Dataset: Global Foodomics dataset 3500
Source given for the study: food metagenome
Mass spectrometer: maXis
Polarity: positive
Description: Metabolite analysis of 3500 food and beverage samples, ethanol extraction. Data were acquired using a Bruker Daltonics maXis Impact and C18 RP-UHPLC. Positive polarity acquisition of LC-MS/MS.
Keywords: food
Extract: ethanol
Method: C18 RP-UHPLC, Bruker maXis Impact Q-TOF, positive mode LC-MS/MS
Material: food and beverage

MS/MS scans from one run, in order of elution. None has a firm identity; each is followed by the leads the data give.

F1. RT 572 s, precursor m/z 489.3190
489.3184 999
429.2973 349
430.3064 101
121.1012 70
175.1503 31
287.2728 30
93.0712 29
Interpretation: Ion formula C27H46NaO6+; adduct and structure open. A better scan would help confirm this.

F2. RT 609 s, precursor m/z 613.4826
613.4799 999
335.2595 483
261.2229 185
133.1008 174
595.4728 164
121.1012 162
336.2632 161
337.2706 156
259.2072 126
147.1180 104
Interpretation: Neutral losses: H2O to 595.4728. Low-mass fragments fit 147.1180 C11H15+, 121.1012 C9H13+. No confident formula. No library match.

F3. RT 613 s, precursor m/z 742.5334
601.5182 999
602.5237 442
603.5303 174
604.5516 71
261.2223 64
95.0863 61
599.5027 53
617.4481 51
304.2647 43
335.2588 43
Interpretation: Neutral losses: C2H8NO4P to 601.5182. Low-mass fragments fit 95.0863 C7H11+. No confident formula. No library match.
